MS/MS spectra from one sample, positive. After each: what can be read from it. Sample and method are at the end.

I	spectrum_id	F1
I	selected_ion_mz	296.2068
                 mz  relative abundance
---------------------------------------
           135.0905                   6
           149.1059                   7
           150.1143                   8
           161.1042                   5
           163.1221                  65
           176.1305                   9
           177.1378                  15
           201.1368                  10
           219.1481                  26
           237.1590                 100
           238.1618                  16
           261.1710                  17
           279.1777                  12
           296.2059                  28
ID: Mass differences fit H2O + NH3 to 261.1710. tR 1.2 min.

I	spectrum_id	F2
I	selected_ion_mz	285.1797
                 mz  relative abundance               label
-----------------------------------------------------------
           123.0922                   9          C7H11N2+
           133.0751                  16           C8H9N2+
           135.0530                   8
           151.0864                  36         C8H11N2O+
           175.0862                  33
           193.0963                  88
           194.0996                   8
           209.1266                  17 C11H17N2O2+ (C3H8O2 lost)
           211.1067                  30 C10H15N2O3+ (C4H10O lost)
           229.1168                  11 C10H17N2O4+ (C4H8 lost)
           249.1581                  27 C14H21N2O2+ (2 H2O lost)
           267.1696                  74 C14H23N2O3+ (H2O lost)
           268.1725                   8
           285.1810                 100 C14H25N2O4+ (precursor)
ID: Tentative composition C14H25N2O4+. tR 1.1 min.

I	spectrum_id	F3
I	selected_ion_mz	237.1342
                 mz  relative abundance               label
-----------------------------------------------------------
           112.0385                  34          C5H6NO2+
           140.0331                  31
           145.0752                  14 C9H9N2+ (C2H8N2O2 lost)
           147.0907                  20 C9H11N2+ (C2H6N2O2 lost)
           149.0711                  48 C8H9N2O+ (C3H8N2O lost)
           150.0554                 100 C8H8NO2+ (C3H9N3 lost)
           150.1044                  18
           151.1231                  14 C9H15N2+ (C2H2N2O2 lost)
           159.0903                  12 C10H11N2+ (CH6N2O2 lost)
           175.1223                  33
           177.1018                  99 C10H13N2O+ (CH4N2O lost)
           178.0852                  46 C10H12NO2+ (CH5N3 lost)
           190.0852                  17
           202.0971                  18 C11H12N3O+ (H2O + NH3 lost)
ID: Tentative composition C11H17N4O2+. The call may need more than this one scan. tR 1.4 min.

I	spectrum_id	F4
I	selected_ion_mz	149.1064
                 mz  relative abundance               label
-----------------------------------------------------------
           105.0325                   5
           106.0494                   6
           107.0614                  23
           108.0682                  37
           119.0594                  18 C7H7N2+ (C2H6 lost)
           121.0759                  11 C7H9N2+ (C2H4 lost)
           122.0829                   7
           125.0177                   7
           125.0705                  15
           133.0746                  17 C8H9N2+ (CH4 lost)
           134.0820                   7
           137.0239                   7
           147.0919                   8
           149.1053                 100 C9H13N2+ (precursor)
ID: Ion C9H13N2+, likely [M+H]+ of C9H12N2; structure open. tR 1.0 min.

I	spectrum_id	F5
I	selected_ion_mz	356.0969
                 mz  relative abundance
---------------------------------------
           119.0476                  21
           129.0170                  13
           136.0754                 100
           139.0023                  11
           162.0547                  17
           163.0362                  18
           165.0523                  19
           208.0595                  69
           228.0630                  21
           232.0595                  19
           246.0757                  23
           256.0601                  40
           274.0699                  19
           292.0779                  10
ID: Likely metal adduct ion. tR 1.0 min.

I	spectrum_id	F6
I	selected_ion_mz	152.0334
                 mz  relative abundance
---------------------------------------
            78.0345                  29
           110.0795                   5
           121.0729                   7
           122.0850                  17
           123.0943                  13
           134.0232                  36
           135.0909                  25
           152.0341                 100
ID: Tentative composition C7H6NO3+. tR 1.0 min.

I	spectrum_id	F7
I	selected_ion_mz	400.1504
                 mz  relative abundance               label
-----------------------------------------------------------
           123.0448                  13           C7H7O2+
           144.0831                  11
           200.0781                   8
           222.1105                  13        C12H16NO3+
           266.1273                  13        C16H16N3O+
           294.1235                  36       C17H16N3O2+
           295.1247                  13
           310.1174                  47 C17H16N3O3+ (C3H6O3 lost)
           340.1282                 100 C18H18N3O4+ (C2H4O2 lost)
           341.1252                  18
           364.1296                  15 C20H18N3O4+ (2 H2O lost)
           382.1418                  24
           398.2281                   9
           400.1481                   9 C20H22N3O6+ (precursor)
ID: Ion C20H22N3O6+, likely [M+H]+ of C20H21N3O6; structure open. This scan alone may not settle the call. tR 1.4 min.

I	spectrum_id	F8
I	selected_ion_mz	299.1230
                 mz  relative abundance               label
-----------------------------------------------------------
            87.0445                  14           C4H7O2+
           148.0748                  18          C9H10NO+
           150.0904                  16          C9H12NO+
           160.0747                  18         C10H10NO+
           166.0855                  19         C9H12NO2+
           176.0699                  17        C10H10NO2+
           178.0854                  55        C10H12NO2+
           194.0804                 100        C10H12NO3+
           204.0645                  14 C11H10NO3+ (C2H9NO3 lost)
           221.0912                  20 C11H13N2O3+ (C2H6O3 lost)
           222.0751                  67 C11H12NO4+ (C2H7NO2 lost)
           236.0907                  23 C12H14NO4+ (CH5NO2 lost)
           246.0754                  33 C13H12NO4+ (2 H2O + NH3 lost)
           264.0858                  30 C13H14NO5+ (H2O + NH3 lost)
ID: Tentative composition C13H19N2O6+. tR 0.7 min.

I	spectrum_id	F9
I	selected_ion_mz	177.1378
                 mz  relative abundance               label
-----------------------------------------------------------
           107.0580                   5
           121.0758                  37 C7H9N2+ (C4H8 lost)
           122.0832                 100
           123.0906                  56 C7H11N2+ (C4H6 lost)
           133.0745                  21 C8H9N2+ (C3H8 lost)
           134.0825                   5
           135.0911                  30 C8H11N2+ (C3H6 lost)
           136.0997                  10
           139.0868                   9
           147.0903                  14 C9H11N2+ (C2H6 lost)
           148.0955                   5
           149.1090                   5
           175.1236                   7
           177.1375                  49 C11H17N2+ (precursor)
ID: Ion C11H17N2+, likely [M+H]+ of C11H16N2; structure open. tR 1.3 min.

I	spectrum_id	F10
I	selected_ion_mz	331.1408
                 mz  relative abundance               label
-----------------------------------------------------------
           105.0331                  25            C7H5O+
           145.0751                   8           C9H9N2+
           149.0592                 100           C9H9O2+
           150.0641                  10
           160.0866                  13          C9H10N3+
           172.0862                  55         C10H10N3+
           200.0811                  13        C11H10N3O+
           257.1368                   8 C14H17N4O+ (C2H2O3 lost)
           275.1503                  11 C14H19N4O2+ (C2O2 lost)
           285.1350                  11 C15H17N4O2+ (CH2O2 lost)
           303.1443                  34 C15H19N4O3+ (CO lost)
           313.1266                  24 C16H17N4O3+ (H2O lost)
           329.1754                   7
           331.1433                  16
ID: Ion C16H19N4O4+, likely [M+H]+ of C16H18N4O4; structure open. This scan alone may not settle the call. tR 1.3 min.

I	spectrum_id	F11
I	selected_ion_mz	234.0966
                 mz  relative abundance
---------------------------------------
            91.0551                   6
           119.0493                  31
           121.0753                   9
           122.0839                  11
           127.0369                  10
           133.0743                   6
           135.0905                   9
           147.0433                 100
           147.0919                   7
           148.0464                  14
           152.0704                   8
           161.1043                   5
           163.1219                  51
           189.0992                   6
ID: Tentative composition C9H16NO6+. This scan alone may not settle the call. tR 1.0 min.

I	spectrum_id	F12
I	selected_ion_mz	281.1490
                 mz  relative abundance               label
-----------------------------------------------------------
            87.0446                   5           C4H7O2+
           109.0759                  10           C6H9N2+
           133.0765                   4
           149.1066                   5          C9H13N2+
           151.0864                   5         C8H11N2O+
           175.1234                   4
           177.1017                  18        C10H13N2O+
           195.1117                 100 C10H15N2O2+ (C4H6O2 lost)
           196.1149                  11
           203.1173                   6 C12H15N2O+ (C2H6O3 lost)
           220.1437                  11
           245.1383                   6
           279.1732                   4
           281.1489                  72 C14H21N2O4+ (precursor)
ID: Tentative composition C14H21N2O4+. tR 1.0 min.

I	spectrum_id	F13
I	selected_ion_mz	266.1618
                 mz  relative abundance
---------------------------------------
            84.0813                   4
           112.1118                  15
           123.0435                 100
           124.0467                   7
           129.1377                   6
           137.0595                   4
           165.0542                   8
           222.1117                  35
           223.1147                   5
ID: By mass alone: 129.1377 C7H17N2+, 112.1118 C7H14N+. tR 1.4 min.

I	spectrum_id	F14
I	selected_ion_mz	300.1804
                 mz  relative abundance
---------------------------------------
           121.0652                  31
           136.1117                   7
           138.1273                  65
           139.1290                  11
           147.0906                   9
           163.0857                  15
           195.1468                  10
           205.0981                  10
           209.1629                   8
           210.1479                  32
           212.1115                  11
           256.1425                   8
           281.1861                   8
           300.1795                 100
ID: Mass differences fit C6H10O5 to 138.1273. By mass alone: 138.1273 C9H16N+, 136.1117 C9H14N+, 121.0652 C8H9O+. tR 1.1 min.

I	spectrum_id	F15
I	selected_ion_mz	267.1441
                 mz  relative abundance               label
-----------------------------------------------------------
           120.0803                  54           C8H10N+
           122.0955                 100           C8H12N+
           147.0906                  29          C9H11N2+
           151.0854                  32         C8H11N2O+
           163.1224                  34         C10H15N2+
           164.1186                  34          C9H14N3+
           165.1011                  25         C9H13N2O+
           166.0859                  64         C9H12NO2+
           181.1440                  26 C9H17N4+ (C3H2O3 lost)
           193.0954                  28 C10H13N2O2+ (C2H6N2O lost)
           203.1170                  21
           208.1040                  22
           221.1272                  19
           265.1530                  21
ID: Ion C12H19N4O3+, likely [M+H]+ of C12H18N4O3; structure open. tR 1.0 min.

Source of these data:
Organism: Solanum tuberosum
Instrument: maXis
Preparation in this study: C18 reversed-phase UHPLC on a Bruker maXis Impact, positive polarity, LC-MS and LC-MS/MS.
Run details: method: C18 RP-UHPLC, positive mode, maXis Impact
Project: Food potato 2018
